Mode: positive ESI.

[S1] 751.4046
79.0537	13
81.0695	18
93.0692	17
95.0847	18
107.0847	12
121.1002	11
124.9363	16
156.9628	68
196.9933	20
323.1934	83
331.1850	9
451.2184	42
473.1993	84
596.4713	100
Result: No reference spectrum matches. No confident formula. Small ions: 121.1002 C9H13+, 107.0847 C8H11+, 95.0847 C7H11+, 93.0692 C7H9+, 81.0695 C6H9+, 79.0537 C6H7+. RT 6.1 min.

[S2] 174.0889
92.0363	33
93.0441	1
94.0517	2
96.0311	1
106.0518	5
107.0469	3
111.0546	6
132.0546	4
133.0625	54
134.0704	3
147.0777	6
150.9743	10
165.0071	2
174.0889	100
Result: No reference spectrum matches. No confident formula. Losses from the precursor: HCN to 147.0777. Small ions: 134.0704 C7H8N3+, 132.0546 C7H6N3+. RT 6.1 min.

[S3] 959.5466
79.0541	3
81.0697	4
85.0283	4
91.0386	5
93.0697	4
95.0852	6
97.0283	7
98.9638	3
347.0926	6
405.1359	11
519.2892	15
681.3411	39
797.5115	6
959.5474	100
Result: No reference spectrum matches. No confident formula. Small ions: 97.0283 C5H5O2+, 95.0852 C7H11+, 93.0697 C7H9+, 91.0386 C3H7O3+, 85.0283 C4H5O2+, 81.0697 C6H9+, 79.0541 C6H7+. RT 6.2 min.

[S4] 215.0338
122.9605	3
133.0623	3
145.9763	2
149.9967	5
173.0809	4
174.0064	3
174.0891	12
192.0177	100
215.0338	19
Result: Reads as iron adduct ion (FeC6H13N3O2+). Confidence 0.63. RT 6.2 min.

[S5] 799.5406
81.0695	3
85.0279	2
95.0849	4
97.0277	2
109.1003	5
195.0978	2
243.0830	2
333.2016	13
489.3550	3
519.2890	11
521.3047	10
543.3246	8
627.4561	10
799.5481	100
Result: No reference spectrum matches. No confident formula. Small ions: 109.1003 C8H13+, 97.0277 C5H5O2+, 95.0849 C7H11+, 85.0279 C4H5O2+, 81.0695 C6H9+. RT 6.2 min.

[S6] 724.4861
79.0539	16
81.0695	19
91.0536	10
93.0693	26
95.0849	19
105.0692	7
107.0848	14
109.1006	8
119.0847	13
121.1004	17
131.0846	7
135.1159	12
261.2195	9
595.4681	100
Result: Likely CCC=CCC=CCC=CCCCCCCCC(=O)OCC(COP(=O)(O)OC)OC(=O)CCCCCCCC=CCC=CCC=CCC or a close isomer (C40H67O8P, [M+NH4]+). Confidence 0.81. RT 6.2 min.
Peak assignments: 79.0539 = C6H7+; 81.0695 = C6H9+; 91.0536 = C7H7+; 93.0693 = C7H9+; 95.0849 = C7H11+; 105.0692 = C8H9+; 107.0848 = C8H11+; 109.1006 = C8H13+; 119.0847 = C9H11+; 121.1004 = C9H13+; 131.0846 = C10H11+; 135.1159 = C10H15+; 261.2195 = C18H29O+
Chance of each structure for C40H67O8P [M+NH4]+: CCC=CCC=CCC=CCCCCCCCC(=O)OCC(COP(=O)(O)OC)OC(=O)CCCCCCCC=CCC=CCC=CCC (0.81); none of these (0.19)

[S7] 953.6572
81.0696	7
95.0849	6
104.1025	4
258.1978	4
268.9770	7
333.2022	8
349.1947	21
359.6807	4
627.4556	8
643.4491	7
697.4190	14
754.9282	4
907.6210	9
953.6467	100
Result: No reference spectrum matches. No confident formula. Small ions: 95.0849 C7H11+, 81.0696 C6H9+. RT 6.2 min.

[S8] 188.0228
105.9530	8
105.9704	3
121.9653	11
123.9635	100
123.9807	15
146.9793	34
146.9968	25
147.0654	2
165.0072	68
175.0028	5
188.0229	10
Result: Reads as iron adduct ion (FeC5H12N2O2+). Confidence 0.81. RT 6.2 min.

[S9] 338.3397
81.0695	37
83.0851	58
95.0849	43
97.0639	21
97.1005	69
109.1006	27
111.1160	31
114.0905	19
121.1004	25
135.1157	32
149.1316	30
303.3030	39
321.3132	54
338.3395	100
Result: C22H44NO+; most likely C22H43NO as [M+H]+. No structure assigned. Confidence 0.97. RT 6.2 min.
Peak assignments: 81.0695 = C6H9+; 83.0851 = C6H11+; 95.0849 = C7H11+; 97.0639 = C6H9O+; 97.1005 = C7H13+; 109.1006 = C8H13+; 111.1160 = C8H15+; 114.0905 = C6H12NO+; 121.1004 = C9H13+; 135.1157 = C10H15+; 149.1316 = C11H17+; 303.3030 = C22H39+ (loss of H2O + NH3); 321.3132 = C22H41O+ (loss of NH3); 338.3395 = C22H44NO+ precursor

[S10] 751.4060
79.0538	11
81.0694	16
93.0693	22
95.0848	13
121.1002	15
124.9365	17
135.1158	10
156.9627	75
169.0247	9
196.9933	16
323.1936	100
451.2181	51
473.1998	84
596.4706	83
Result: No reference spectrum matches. No confident formula. Small ions: 135.1158 C10H15+, 121.1002 C9H13+, 95.0848 C7H11+, 93.0693 C7H9+, 81.0694 C6H9+, 79.0538 C6H7+. RT 6.2 min.

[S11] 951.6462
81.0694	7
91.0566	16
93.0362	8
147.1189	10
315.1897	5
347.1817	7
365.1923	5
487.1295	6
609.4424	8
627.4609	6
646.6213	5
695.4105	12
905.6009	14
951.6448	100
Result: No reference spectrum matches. No confident formula. Small ions: 81.0694 C6H9+. RT 6.2 min.

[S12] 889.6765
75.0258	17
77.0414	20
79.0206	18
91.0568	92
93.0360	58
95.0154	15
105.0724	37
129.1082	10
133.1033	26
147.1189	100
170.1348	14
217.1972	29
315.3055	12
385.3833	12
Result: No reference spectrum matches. No confident formula. RT 6.2 min.

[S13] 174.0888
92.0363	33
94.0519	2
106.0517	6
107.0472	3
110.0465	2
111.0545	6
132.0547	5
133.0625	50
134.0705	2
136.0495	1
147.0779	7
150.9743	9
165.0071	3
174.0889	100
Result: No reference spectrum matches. No confident formula. Losses from the precursor: HCN to 147.0779. Small ions: 132.0547 C7H6N3+. RT 6.3 min.

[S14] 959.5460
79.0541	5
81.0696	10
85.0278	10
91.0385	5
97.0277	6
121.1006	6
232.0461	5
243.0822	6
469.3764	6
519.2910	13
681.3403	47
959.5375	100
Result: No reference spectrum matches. No confident formula. Small ions: 121.1006 C9H13+, 97.0277 C5H5O2+, 91.0385 C3H7O3+, 85.0278 C4H5O2+, 81.0696 C6H9+, 79.0541 C6H7+. RT 6.3 min.

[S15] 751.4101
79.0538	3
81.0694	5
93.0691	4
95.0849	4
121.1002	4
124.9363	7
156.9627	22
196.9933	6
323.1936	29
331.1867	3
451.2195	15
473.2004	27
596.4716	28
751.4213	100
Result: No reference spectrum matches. No confident formula. Small ions: 121.1002 C9H13+, 95.0849 C7H11+, 93.0691 C7H9+, 81.0694 C6H9+, 79.0538 C6H7+. RT 6.3 min.

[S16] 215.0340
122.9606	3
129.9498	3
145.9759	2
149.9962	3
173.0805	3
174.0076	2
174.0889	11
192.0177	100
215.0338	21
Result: Reads as iron adduct ion (FeC6H13N3O2+). Confidence 0.63. RT 6.3 min.

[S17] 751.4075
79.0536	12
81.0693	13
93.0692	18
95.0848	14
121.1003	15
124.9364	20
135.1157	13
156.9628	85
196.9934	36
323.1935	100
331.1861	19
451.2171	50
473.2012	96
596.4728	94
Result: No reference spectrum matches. No confident formula. Small ions: 135.1157 C10H15+, 121.1003 C9H13+, 95.0848 C7H11+, 93.0692 C7H9+, 81.0693 C6H9+, 79.0536 C6H7+. RT 6.3 min.

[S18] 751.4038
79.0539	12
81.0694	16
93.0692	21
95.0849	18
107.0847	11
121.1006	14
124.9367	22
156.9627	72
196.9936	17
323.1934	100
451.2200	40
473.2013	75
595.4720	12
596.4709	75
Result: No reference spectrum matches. No confident formula. Small ions: 121.1006 C9H13+, 107.0847 C8H11+, 95.0849 C7H11+, 93.0692 C7H9+, 81.0694 C6H9+, 79.0539 C6H7+. RT 6.3 min.

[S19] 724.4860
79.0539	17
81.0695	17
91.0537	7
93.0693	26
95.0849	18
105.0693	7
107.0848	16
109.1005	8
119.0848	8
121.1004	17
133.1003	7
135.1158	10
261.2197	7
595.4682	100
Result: Best ion formula, uncertain: C40H71NO8P+. Confidence 0.86. RT 6.3 min.
Peak assignments: 79.0539 = C6H7+; 81.0695 = C6H9+; 91.0537 = C7H7+; 93.0693 = C7H9+; 95.0849 = C7H11+; 105.0693 = C8H9+; 107.0848 = C8H11+; 109.1005 = C8H13+; 119.0848 = C9H11+; 121.1004 = C9H13+; 133.1003 = C10H13+; 135.1158 = C10H15+; 261.2197 = C18H29O+

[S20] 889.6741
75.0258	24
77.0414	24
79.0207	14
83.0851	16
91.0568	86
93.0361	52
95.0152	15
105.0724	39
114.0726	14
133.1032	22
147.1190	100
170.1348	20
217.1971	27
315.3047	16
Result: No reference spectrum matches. No confident formula. Small ions: 83.0851 C6H11+. RT 6.3 min.

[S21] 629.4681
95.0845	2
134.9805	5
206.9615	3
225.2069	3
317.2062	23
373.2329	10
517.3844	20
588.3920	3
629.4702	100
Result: Best ion formula, uncertain: C37H66NaO6+. RT 6.3 min.
Peak assignments: 95.0845 = C7H11+; 317.2062 = C18H30NaO3+; 373.2329 = C21H34NaO4+; 629.4702 = C37H66NaO6+ precursor

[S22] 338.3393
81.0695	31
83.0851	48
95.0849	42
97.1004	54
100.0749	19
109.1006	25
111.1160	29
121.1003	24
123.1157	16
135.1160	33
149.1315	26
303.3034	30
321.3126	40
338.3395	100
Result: C22H44NO+; most likely C22H43NO as [M+H]+. No structure assigned. Likely class: Fatty Acyls. Confidence 0.97. RT 6.3 min.
Peak assignments: 81.0695 = C6H9+; 83.0851 = C6H11+; 95.0849 = C7H11+; 97.1004 = C7H13+; 100.0749 = C5H10NO+; 109.1006 = C8H13+; 111.1160 = C8H15+; 121.1003 = C9H13+; 123.1157 = C9H15+; 135.1160 = C10H15+; 149.1315 = C11H17+; 303.3034 = C22H39+ (loss of H2O + NH3); 321.3126 = C22H41O+ (loss of NH3); 338.3395 = C22H44NO+ precursor

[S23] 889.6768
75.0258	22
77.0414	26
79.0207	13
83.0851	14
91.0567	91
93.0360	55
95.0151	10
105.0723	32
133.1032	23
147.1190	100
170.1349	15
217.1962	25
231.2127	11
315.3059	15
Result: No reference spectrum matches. No confident formula. Small ions: 83.0851 C6H11+. RT 6.3 min.

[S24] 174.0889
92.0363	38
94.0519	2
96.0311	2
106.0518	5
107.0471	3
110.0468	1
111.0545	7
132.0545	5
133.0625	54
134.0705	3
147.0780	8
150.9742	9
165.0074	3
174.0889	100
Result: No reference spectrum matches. No confident formula. Losses from the precursor: HCN to 147.0780. Small ions: 132.0545 C7H6N3+. RT 6.3 min.

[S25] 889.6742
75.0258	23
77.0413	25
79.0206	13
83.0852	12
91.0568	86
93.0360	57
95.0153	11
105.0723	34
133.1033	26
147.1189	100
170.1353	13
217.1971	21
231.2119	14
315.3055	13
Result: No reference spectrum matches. No confident formula. Small ions: 83.0852 C6H11+. RT 6.4 min.

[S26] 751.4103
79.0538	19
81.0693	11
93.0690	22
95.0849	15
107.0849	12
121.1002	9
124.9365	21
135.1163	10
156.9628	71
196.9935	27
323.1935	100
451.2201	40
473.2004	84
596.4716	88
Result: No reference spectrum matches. No confident formula. Small ions: 135.1163 C10H15+, 121.1002 C9H13+, 107.0849 C8H11+, 95.0849 C7H11+, 93.0690 C7H9+, 81.0693 C6H9+, 79.0538 C6H7+. RT 6.4 min.

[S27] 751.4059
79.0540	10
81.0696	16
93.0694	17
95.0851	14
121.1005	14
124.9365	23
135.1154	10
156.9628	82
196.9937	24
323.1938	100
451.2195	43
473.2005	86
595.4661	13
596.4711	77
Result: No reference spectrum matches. No confident formula. Small ions: 135.1154 C10H15+, 121.1005 C9H13+, 95.0851 C7H11+, 93.0694 C7H9+, 81.0696 C6H9+, 79.0540 C6H7+. RT 6.4 min.

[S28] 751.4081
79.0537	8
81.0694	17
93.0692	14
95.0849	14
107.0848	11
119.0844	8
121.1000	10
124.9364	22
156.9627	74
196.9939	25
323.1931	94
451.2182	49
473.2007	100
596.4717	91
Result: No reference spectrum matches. No confident formula. Small ions: 121.1000 C9H13+, 119.0844 C9H11+, 107.0848 C8H11+, 95.0849 C7H11+, 93.0692 C7H9+, 81.0694 C6H9+, 79.0537 C6H7+. RT 6.4 min.

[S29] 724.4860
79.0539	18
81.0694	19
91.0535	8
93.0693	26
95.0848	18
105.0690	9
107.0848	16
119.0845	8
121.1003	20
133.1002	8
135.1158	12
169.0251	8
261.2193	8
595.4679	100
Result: Best ion formula, uncertain: C40H71NO8P+. Confidence 0.86. RT 6.4 min.
Peak assignments: 79.0539 = C6H7+; 81.0694 = C6H9+; 91.0535 = C7H7+; 93.0693 = C7H9+; 95.0848 = C7H11+; 105.0690 = C8H9+; 107.0848 = C8H11+; 119.0845 = C9H11+; 121.1003 = C9H13+; 133.1002 = C10H13+; 135.1158 = C10H15+; 169.0251 = C4H10O5P+; 261.2193 = C18H29O+

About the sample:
Source: Cucumis melo
Mass spectrometer: Q Exactive
Preparation in this study: Radicles extracted with methanol; C18 UHPLC (Kinetex 50x2 mm) with water/acetonitrile + 0.1% formic acid gradient; Q-Exactive positive-mode data-dependent MS/MS.
Treatment: TasA
Material: seed radicle
Study: Bacterized roots 3 (missing samples)
Keywords: roots, non-targeted metabolomics, roote-microbe-interaction
